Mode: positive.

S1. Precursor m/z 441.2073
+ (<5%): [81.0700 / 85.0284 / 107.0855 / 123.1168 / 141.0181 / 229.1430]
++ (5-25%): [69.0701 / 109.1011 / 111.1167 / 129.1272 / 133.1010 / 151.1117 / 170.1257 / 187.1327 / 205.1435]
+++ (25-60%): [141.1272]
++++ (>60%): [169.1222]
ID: By mass alone: 169.1222 C10H17O2+, 151.1117 C10H15O+, 141.1272 C9H17O+, 133.1010 C10H13+, 129.1272 C8H17O+, 111.1167 C8H15+, 109.1011 C8H13+, 69.0701 C5H9+. RT = 175 s

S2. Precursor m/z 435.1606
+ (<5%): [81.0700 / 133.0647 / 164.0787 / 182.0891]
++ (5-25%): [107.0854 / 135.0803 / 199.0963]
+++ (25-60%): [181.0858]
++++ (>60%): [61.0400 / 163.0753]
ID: Formula candidates: C17H27N2O11+ (score 0.77, explains 100%). If right, neutral C17H26N2O11, [M+H]+. Assuming C17H27N2O11+: fragments: 199.0963 C10H15O4+, 181.0858 C10H13O3+, 163.0753 C10H11O2+, 135.0803 C9H11O+, 107.0854 C8H11+. RT = 174 s

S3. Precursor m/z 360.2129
+ (<5%): [74.0237 / 149.0963 / 183.1129 [C9H15N2O2+] / 202.1267 / 283.1069 / 333.1445]
++ (5-25%): [132.1018 [C6H14NO2+] / 155.1179 [C8H15N2O+] / 184.0966 [C9H14NO3+] / 229.1182 [C10H17N2O4+] / 255.1123 / 273.1228 / 301.1180]
++++ (>60%): [86.0965 [C5H12N+] / 201.1232 [C9H17N2O3+]]
ID: [M+H]+ of C16H29N3O6; a weak lead is Asp-Ile-Ile, CCC(C)C(NC(=O)C(NC(=O)C(N)CC(=O)O)C(C)CC)C(=O)O or something close to it. RT = 172 s

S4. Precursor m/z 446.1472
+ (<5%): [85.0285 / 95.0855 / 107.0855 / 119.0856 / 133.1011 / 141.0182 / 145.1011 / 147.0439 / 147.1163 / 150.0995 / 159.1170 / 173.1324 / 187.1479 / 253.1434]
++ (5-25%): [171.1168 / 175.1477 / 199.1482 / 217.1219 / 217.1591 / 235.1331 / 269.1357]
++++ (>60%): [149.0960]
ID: Formula candidates: C19H28NO9S+ (score 0.47, explains 96%). By mass alone: 171.1168 C13H15+, 149.0960 C10H13O+. RT = 179 s

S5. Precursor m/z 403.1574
+ (<5%): [173.0962 / 191.1068 / 191.1428 / 209.1163 / 209.1361 / 209.1512]
++ (5-25%): [149.0958 [C10H13O+] / 208.1328 / 228.1283 / 403.1577 [C16H28NaO10+ (precursor)]]
++++ (>60%): [227.1253 [C10H20NaO4+]]
ID: Tentative composition C16H28NaO10+. RT = 175 s

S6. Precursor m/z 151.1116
+ (<5%): [67.0545 [C5H7+ loss of C5H8O] / 86.0601 / 91.0542 [C7H7+ loss of C3H8O] / 95.0855 [C7H11+ loss of C3H4O] / 107.0854 [C8H11+ loss of C2H4O] / 109.1011 [C8H13+ loss of C2H2O] / 116.9970 / 123.1167 [C9H15+ loss of CO]]
++ (5-25%): [61.0400 / 71.0494 [C4H7O+ loss of C6H8] / 81.0700 [C6H9+ loss of C4H6O] / 89.0184 / 95.0491 [C6H7O+ loss of C4H8] / 105.0698 [C8H9+ loss of C2H6O] / 107.0289 / 109.0647 [C7H9O+ loss of C3H6] / 123.0803 [C8H11O+ loss of C2H4] / 133.1010 [C10H13+ loss of H2O] / 135.0075]
+++ (25-60%): [93.0699 [C7H9+ loss of C3H6O] / 98.0236]
++++ (>60%): [151.1117 [C10H15O+ (precursor)]]
ID: The ion is C10H15O+. RT = 167 s

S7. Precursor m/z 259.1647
+ (<5%): [113.0960 / 131.0534 / 259.1650 [C12H23N2O4+ (precursor)]]
++ (5-25%): [83.0604 [C4H7N2+] / 84.0444 [C4H6NO+] / 101.0709 [C4H9N2O+] / 130.1225 [C7H16NO+]]
+++ (25-60%): [95.0854 [C7H11+] / 129.0658 [C5H9N2O2+] / 147.0763 [C5H11N2O3+]]
++++ (>60%): [130.0498 [C5H8NO3+]]
ID: [M+H]+ of C12H22N2O4; a weak lead is 4-methylhexanoylglutamine, CCC(C)CCC(=O)NC(CCC(N)=O)C(=O)O or something close to it. Likely class: Carboxylic acids and derivatives. RT = 173 s.
Structure candidates for C12H22N2O4 [M+H]+, most likely first: Gln-C7:0, CCCCCCC(=O)NC(CCC(N)=O)C(=O)O, p=30%; 4-methylhexanoylglutamine, CCC(C)CCC(=O)NC(CCC(N)=O)C(=O)O, p=14%; CC(C)CCCC(=O)NC(CCC(N)=O)C(=O)O (in silico), p=4%; something else, p=52%

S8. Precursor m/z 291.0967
+ (<5%): [160.0759 [C10H10NO+] / 160.0951 / 228.0842 / 229.0969 [C13H13N2O2+ loss of CH2O3]]
++ (5-25%): [131.0685 / 132.0807 [C9H10N+] / 146.0599 [C9H8NO+] / 183.0917 [C12H11N2+] / 187.0865 [C11H11N2O+] / 200.0703 [C12H10NO2+ loss of C2H5NO3] / 201.1020 [C12H13N2O+ loss of C2H2O4] / 246.0945 / 255.0761 [C14H11N2O3+ loss of 2 H2O] / 273.0868 [C14H13N2O4+ loss of H2O]]
+++ (25-60%): [170.0599 [C11H8NO+] / 184.0755 [C12H10NO+] / 185.0706 [C11H9N2O+] / 188.0704 [C11H10NO2+]]
++++ (>60%): [130.0650 [C9H8N+] / 159.0916 [C10H11N2+] / 227.0814 [C13H11N2O2+ loss of CH2O2 + H2O] / 245.0918 [C13H13N2O3+ loss of CH2O2]]
ID: Tentatively Malonyltryptophan, O=C(O)CC(=O)NC(Cc1c[nH]c2ccccc12)C(=O)O (C14H14N2O5, [M+H]+). RT = 169 s.
Structure candidates for C14H14N2O5 [M+H]+, most likely first: Malonyltryptophan, O=C(O)CC(=O)NC(Cc1c[nH]c2ccccc12)C(=O)O, p=68%; something else, p=32%

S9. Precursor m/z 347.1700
++ (5-25%): [81.0335 [C5H5O+] / 81.0699 [C6H9+] / 93.0698 [C7H9+] / 95.0854 [C7H11+] / 97.0283 [C5H5O2+] / 105.0697 [C8H9+] / 107.0854 [C8H11+] / 109.1010 [C8H13+] / 119.0854 [C9H11+] / 121.1010 [C9H13+] / 135.1166 [C10H15+] / 141.0180 [C6H5O4+] / 145.1010 [C11H13+] / 147.1167 [C11H15+] / 149.1323 [C11H17+] / 159.1167 [C12H15+] / 171.1378 [C10H19O2+] / 201.1270 [C14H17O+] / 293.1375 [C16H21O5+ loss of 3 H2O] / 311.1478 [C16H23O6+ loss of 2 H2O]]
+++ (25-60%): [133.1010 [C10H13+]]
++++ (>60%): [153.1272 [C10H17O+]]
ID: Likely formula C16H26O8 ([M+H]+, ion C16H27O8+). RT = 174 s

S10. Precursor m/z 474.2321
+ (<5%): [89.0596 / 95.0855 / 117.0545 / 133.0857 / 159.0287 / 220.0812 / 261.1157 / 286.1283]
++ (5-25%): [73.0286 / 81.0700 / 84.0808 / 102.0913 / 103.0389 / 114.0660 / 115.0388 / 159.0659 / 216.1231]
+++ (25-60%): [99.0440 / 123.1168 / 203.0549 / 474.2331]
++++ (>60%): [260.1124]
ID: By mass alone: 123.1168 C9H15+, 115.0388 C5H7O3+, 114.0660 C4H8N3O+, 103.0389 C4H7O3+, 102.0913 C5H12NO+, 99.0440 C5H7O2+, 84.0808 C5H10N+, 81.0700 C6H9+, 73.0286 C3H5O2+. RT = 168 s

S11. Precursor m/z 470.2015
+ (<5%): [69.0700 / 113.0228 / 238.0746 / 294.1378 / 295.1787 / 453.1972]
++ (5-25%): [84.0808 [C5H10N+] / 85.0285 [C4H5O2+] / 112.0755 [C6H10NO+] / 114.0661 / 141.0181 [C6H5O4+] / 149.0598 [C9H9O2+] / 177.0548 [C10H9O3+] / 277.1628 / 293.1356 / 295.1490 / 470.2043 [C22H32NO10+ (precursor)]]
+++ (25-60%): [86.0964 [C5H12N+] / 102.0913 [C5H12NO+] / 452.1906 [C22H30NO9+ loss of H2O]]
++++ (>60%): [276.1588 [C16H22NO3+] / 294.1692 [C16H24NO4+]]
ID: Tentative composition C22H32NO10+. RT = 167 s

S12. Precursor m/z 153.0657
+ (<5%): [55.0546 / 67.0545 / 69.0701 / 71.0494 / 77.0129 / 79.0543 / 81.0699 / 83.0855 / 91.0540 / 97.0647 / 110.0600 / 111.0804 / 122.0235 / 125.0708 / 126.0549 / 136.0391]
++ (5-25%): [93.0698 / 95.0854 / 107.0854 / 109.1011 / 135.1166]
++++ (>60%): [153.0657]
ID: The ion is C7H9N2O2+. RT = 178 s

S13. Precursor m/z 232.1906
++ (5-25%): [69.0701 [C5H9+] / 81.0700 [C6H9+] / 85.0284 [C4H5O2+] / 93.0699 [C7H9+] / 95.0854 [C7H11+] / 105.0699 [C8H9+] / 107.0852 [C8H11+] / 109.1012 [C8H13+] / 119.0853 [C9H11+] / 131.0857 / 133.1012 [C10H13+ loss of C2H13NO3] / 135.1166 [C10H15+ loss of C2H11NO3] / 151.1116 [C10H15O+ loss of C2H11NO2] / 153.0911 / 159.1169 / 161.1322 [C12H17+ loss of H9NO3] / 168.9463 / 187.1113]
+++ (25-60%): [232.1901 [C12H26NO3+ (precursor)]]
++++ (>60%): [61.0400 / 196.1693 [C12H22NO+ loss of 2 H2O] / 214.1800 [C12H24NO2+ loss of H2O]]
ID: The ion is C12H26NO3+. RT = 170 s

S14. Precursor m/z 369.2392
+ (<5%): [72.0447 / 101.0789 / 103.0388 [C4H7O3+] / 170.1367 / 269.1494 / 270.1697]
++ (5-25%): [69.0701 [C5H9+] / 111.1167 [C8H15+] / 129.1273 [C8H17O+] / 177.0544 [C10H9O3+]]
+++ (25-60%): [193.1198 / 369.2382 [C19H33N2O5+ (precursor)]]
++++ (>60%): [100.0756 [C5H10NO+] / 169.1334 [C9H17N2O+]]
ID: Tentative composition C19H33N2O5+. RT = 173 s

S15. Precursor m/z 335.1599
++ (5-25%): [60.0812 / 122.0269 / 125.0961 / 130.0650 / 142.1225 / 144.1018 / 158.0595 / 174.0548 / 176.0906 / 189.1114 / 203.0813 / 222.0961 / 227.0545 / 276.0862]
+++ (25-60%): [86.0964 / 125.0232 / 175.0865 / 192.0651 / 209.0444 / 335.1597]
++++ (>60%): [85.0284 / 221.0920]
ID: Probably not a sample metabolite as such: calcium adduct ion, CaC11H27N4O5+. RT = 167 s

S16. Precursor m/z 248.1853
+++ (25-60%): [61.0400 / 67.0546 [C5H7+] / 81.0700 [C6H9+] / 93.0699 [C7H9+] / 95.0856 [C7H11+] / 121.1010 [C9H13+] / 125.0962 [C8H13O+] / 130.0652 / 135.1168 [C10H15+] / 146.0600 / 149.1325 [C11H17+ loss of CH9NO4] / 160.0955 / 167.1063 [C10H15O2+ loss of C2H11NO2] / 189.0739 / 195.1378 [C12H19O2+ loss of 2 H2O + NH3] / 202.1054 / 203.1276 [C10H19O4+ loss of C2H7N]]
++++ (>60%): [107.0855 [C8H11+] / 159.0918 / 185.1172 [C10H17O3+ loss of C2H9NO] / 188.0704 / 201.1019]
ID: Likely formula C12H22O4 ([M+NH4]+, ion C12H26NO4+). RT = 172 s

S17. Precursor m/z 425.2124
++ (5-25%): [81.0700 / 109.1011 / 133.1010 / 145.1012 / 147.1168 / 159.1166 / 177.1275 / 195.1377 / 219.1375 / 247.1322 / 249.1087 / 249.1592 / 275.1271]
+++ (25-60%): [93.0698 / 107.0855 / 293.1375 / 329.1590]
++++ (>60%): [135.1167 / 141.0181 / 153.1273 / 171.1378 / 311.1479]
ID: By mass alone: 171.1378 C10H19O2+, 159.1166 C12H15+, 153.1273 C10H17O+, 147.1168 C11H15+, 145.1012 C11H13+, 135.1167 C10H15+, 133.1010 C10H13+, 109.1011 C8H13+, 107.0855 C8H11+, 93.0698 C7H9+, 81.0700 C6H9+. RT = 177 s

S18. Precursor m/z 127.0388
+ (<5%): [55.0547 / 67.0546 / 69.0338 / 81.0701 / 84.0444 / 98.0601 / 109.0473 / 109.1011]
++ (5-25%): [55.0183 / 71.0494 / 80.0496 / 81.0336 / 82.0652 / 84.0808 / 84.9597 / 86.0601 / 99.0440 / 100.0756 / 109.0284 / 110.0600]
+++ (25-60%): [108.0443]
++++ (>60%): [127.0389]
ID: Neutral losses: H2O to 109.0284, CO to 99.0440, CH2O2 to 81.0336. By mass alone: 109.0284 C6H5O2+, 99.0440 C5H7O2+, 81.0336 C5H5O+, 71.0494 C4H7O+, 69.0338 C4H5O+, 67.0546 C5H7+, 55.0547 C4H7+, 55.0183 C3H3O+. RT = 169 s

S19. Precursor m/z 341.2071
++ (5-25%): [60.0812 [C3H10N+] / 67.0546 [C5H7+] / 74.0965 [C4H12N+] / 103.0390 [C4H7O3+] / 109.1012 [C8H13+] / 113.0232 [C5H5O3+] / 119.0860 [C9H11+] / 125.0961 [C8H13O+] / 129.1275 [C8H17O+] / 135.0807 [C9H11O+] / 137.0597 [C8H9O2+] / 137.0962 [C9H13O+] / 144.1019 [C7H14NO2+] / 163.0755 [C10H11O2+] / 181.0858 [C10H13O3+] / 265.1070]
+++ (25-60%): [111.1167 [C8H15+] / 141.0181 [C6H5O4+]]
++++ (>60%): [69.0701 [C5H9+] / 85.0285 [C4H5O2+] / 165.0910 [C10H13O2+] / 341.2076 [C17H29N2O5+ (precursor)]]
ID: Tentative composition C17H29N2O5+. This scan alone may not settle the call. RT = 178 s

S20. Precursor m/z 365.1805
+ (<5%): [69.0701 / 109.1011 [C8H13+] / 136.1200 / 137.1324 / 141.0181 [C6H5O4+]]
++ (5-25%): [81.0699 [C6H9+] / 93.0698 [C7H9+] / 154.1306]
+++ (25-60%): [95.0854 [C7H11+] / 107.0854 [C8H11+] / 135.1167 [C10H15+]]
++++ (>60%): [153.1273 [C10H17O+]]
ID: Likely formula C16H28O9 ([M+H]+, ion C16H29O9+). RT = 170 s

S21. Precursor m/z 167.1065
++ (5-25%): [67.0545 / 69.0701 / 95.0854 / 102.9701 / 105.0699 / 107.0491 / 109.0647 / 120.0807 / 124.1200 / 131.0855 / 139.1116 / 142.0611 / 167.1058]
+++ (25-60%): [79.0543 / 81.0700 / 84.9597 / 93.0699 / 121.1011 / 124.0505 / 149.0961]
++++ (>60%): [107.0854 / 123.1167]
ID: Formula candidates: C10H15O2+ (score 0.92, explains 77%). Assuming C10H15O2+: main product ions: 149.0961 C10H13O+, 139.1116 C9H15O+, 131.0855 C10H11+, 123.1167 C9H15+, 121.1011 C9H13+, 109.0647 C7H9O+, 107.0854 C8H11+, 107.0491 C7H7O+, 105.0699 C8H9+, 95.0854 C7H11+, 93.0699 C7H9+, 81.0700 C6H9+, 79.0543 C6H7+, 69.0701 C5H9+, 67.0545 C5H7+. Neutral losses: H2O to 149.0961, CO2 to 123.1167, CH2O2 to 121.1011, C2H4O2 to 107.0854. RT = 172 s

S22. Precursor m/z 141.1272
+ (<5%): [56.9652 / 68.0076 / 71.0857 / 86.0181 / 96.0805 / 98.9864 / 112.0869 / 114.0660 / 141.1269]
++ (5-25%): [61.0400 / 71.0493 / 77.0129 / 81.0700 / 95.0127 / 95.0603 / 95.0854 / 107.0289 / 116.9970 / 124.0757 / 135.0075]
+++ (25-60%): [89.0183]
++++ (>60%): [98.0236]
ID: Likely formula C9H16O ([M+H]+, ion C9H17O+). Much of the strong signal is not assigned to this ion. RT = 176 s

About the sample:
Species: Homo sapiens
Mass spectrometer: Q Exactive
Preparation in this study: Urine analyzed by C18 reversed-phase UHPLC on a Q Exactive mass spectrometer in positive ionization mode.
This injection: clinical group: type 1 diabetes; method: C18 RP-UHPLC positive mode, Q Exactive; material: urine
Title: SEED Grants - - Urine
